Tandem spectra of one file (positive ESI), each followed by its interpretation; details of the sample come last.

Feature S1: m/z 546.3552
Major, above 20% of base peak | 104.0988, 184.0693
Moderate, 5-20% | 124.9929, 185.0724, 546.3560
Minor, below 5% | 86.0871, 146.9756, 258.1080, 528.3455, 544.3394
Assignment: Ion formula probably C28H53NO7P+. RT = 6.5 min

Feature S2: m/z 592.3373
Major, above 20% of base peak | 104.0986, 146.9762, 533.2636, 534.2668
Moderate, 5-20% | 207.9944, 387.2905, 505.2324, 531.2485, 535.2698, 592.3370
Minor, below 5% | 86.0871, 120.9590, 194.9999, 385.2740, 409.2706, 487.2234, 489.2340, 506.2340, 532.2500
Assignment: Probably LPC 22:5, C30H52NO7P, as [M+Na]+. Estimated probability 0.80. RT = 6.5 min.
Peak assignments: 592.3370 = C30H52NNaO7P+ (precursor) | 533.2636 = C27H43NaO7P+ (C3H9N lost) | 505.2324 = C25H39NaO7P+ (C5H13N lost) | 387.2905 = C25H39O3+

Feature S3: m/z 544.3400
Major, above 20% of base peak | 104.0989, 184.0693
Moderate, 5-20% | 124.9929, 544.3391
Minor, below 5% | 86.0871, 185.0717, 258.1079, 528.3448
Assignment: Ion formula probably C28H51NO7P+. This ion alone may not settle the call. RT = 6.5 min

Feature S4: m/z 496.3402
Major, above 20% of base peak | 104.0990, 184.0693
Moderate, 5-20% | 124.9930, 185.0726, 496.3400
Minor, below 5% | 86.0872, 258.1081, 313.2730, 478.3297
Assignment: Composition C24H51NO7P+; not identified further. This scan alone may not settle the call. RT = 6.5 min

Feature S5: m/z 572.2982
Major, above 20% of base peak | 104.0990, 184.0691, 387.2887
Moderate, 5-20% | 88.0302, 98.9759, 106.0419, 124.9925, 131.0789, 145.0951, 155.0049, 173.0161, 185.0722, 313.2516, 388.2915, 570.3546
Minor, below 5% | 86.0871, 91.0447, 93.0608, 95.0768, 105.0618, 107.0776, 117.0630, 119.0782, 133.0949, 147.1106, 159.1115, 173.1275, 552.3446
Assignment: Ion formula probably C28H47NO9P+. RT = 6.6 min

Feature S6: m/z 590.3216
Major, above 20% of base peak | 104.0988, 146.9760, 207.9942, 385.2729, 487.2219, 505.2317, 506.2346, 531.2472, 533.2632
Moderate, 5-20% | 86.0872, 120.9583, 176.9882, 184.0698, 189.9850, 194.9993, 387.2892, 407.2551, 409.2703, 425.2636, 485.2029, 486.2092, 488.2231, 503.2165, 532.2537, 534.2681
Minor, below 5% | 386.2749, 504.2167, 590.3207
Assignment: A weak lead: LPC 22:6, C30H50NO7P, [M+Na]+. Estimated probability 0.61. RT = 6.4 min.
Peak assignments: 590.3207 = C30H50NNaO7P+ (precursor) | 533.2632 = C27H43NaO7P+ (C3H7N lost) | 532.2537 = C27H42NaO7P+• | 531.2472 = C27H41NaO7P+ (C3H9N lost) | 505.2317 = C25H39NaO7P+ (C5H11N lost) | 503.2165 = C25H37NaO7P+ (C5H13N lost) | 487.2219 = C25H37NaO6P+

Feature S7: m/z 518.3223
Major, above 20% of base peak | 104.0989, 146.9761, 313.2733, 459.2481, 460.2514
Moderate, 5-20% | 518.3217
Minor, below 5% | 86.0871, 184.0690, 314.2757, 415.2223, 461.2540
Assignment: A weak lead: LPC 16:0, C24H50NO7P, [M+Na]+. Estimated probability 0.60. RT = 6.5 min.
Peak assignments: 518.3217 = C24H50NNaO7P+ (precursor) | 459.2481 = C21H41NaO7P+ (C3H9N lost) | 313.2733 = C19H37O3+

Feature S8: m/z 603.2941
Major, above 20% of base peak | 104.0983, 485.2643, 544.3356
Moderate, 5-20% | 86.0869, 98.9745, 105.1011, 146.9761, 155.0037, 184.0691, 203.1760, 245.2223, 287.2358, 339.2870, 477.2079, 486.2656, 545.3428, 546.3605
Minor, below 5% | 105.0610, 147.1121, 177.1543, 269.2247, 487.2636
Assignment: Ion formula probably C34H44NaO8+. RT = 6.7 min

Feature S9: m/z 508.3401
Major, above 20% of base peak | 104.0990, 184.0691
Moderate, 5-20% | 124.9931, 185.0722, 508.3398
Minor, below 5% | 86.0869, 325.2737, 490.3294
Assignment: Composition C25H51NO7P+; not identified further. RT = 6.4 min

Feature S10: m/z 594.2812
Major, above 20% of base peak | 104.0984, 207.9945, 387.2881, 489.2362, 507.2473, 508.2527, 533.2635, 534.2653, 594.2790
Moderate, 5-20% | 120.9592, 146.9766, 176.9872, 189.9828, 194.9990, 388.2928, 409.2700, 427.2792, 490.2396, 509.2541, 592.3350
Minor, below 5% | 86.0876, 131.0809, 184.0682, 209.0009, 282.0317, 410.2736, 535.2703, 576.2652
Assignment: Probably LPS 22:5, C28H46NO9P, as [M+Na]+. Estimated probability 0.75. RT = 6.6 min.
Peak assignments: 594.2790 = C28H46NNaO9P+ (precursor) | 533.2635 = C27H43NaO7P+ (CH3NO2 lost) | 507.2473 = C25H41NaO7P+ (C3H5NO2 lost) | 489.2362 = C25H39NaO6P+

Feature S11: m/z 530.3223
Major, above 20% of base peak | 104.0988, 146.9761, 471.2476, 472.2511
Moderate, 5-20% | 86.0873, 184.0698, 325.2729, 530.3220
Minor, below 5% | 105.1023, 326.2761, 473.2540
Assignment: Probably LPC 17:1, C25H50NO7P, as [M+Na]+. Estimated probability 0.80. RT = 6.4 min.
Peak assignments: 530.3220 = C25H50NNaO7P+ (precursor) | 471.2476 = C22H41NaO7P+ (C3H9N lost)

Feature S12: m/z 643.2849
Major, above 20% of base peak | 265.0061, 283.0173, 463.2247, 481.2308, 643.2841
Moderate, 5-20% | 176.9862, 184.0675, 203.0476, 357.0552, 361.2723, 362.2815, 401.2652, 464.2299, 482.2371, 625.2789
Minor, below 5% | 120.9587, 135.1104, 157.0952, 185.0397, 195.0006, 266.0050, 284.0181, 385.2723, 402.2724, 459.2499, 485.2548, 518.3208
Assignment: Composition C29H49NaO12P+; not identified further. Class: Glycerophospholipids. Estimated probability 0.99. RT = 6.6 min.
Peak assignments: 643.2841 = C29H49NaO12P+ (precursor) | 485.2548 = C28H37O7+ | 481.2308 = C23H39NaO7P+ | 463.2247 = C23H37NaO6P+ | 362.2815 = C23H38O3+• | 357.0552 = C9H19NaO11P+

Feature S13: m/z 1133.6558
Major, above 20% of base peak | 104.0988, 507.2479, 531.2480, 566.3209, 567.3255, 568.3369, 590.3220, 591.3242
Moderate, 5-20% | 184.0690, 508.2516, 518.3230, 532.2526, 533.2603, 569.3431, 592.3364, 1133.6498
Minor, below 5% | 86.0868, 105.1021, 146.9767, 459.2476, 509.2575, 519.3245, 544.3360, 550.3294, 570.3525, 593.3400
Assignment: Ion formula probably C58H100N2NaO14P2+. This ion alone may not settle the call. Much of the strong signal is not assigned to this ion. RT = 6.4 min

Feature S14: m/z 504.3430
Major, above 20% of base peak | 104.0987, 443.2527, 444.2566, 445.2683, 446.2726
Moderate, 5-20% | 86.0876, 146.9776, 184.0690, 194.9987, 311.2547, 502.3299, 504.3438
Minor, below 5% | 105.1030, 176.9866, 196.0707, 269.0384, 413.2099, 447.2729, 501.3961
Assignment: A weak lead: LPC O-16:0, C24H52NO6P, [M+Na]+. RT = 6.7 min

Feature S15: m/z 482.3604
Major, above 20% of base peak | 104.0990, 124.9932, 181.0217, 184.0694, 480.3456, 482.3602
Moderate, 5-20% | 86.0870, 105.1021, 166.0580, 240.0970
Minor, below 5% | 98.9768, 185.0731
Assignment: Composition C24H53NO6P+; not identified further. Much of the strong signal is not assigned to this ion. RT = 6.7 min

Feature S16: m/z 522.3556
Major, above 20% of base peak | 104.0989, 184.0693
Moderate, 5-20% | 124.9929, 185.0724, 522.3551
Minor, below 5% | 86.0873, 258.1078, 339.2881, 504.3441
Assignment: Composition C26H53NO7P+; not identified further. RT = 6.6 min

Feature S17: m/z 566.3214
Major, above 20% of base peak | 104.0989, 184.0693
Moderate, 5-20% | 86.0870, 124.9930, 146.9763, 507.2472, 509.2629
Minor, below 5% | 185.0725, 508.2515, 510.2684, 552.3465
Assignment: Composition C28H50NNaO7P+; not identified further. This scan alone may not settle the call. RT = 6.6 min

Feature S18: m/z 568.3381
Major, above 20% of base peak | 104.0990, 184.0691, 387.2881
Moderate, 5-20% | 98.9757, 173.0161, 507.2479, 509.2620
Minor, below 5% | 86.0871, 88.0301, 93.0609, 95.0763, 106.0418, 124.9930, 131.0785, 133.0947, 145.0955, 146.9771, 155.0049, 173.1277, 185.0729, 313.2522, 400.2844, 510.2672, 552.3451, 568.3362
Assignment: Composition C30H51NO7P+; not identified further. RT = 6.6 min

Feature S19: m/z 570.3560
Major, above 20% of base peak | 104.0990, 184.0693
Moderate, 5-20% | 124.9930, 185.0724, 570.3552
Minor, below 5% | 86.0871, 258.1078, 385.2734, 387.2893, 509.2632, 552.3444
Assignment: Composition C30H53NO7P+; not identified further. RT = 6.5 min

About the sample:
Species: Kyphosus vaigiensis
Instrument: maXis
Study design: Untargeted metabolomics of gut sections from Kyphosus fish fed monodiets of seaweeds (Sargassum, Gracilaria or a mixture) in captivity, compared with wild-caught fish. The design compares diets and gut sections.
Preparation in this study: Gut section extracts analysed by untargeted LC-MS/MS on a maXis qTOF instrument; extraction blanks included.
Sample: treatment: Gracilaria diet; setting: farmed; material: pyloric caeca
Data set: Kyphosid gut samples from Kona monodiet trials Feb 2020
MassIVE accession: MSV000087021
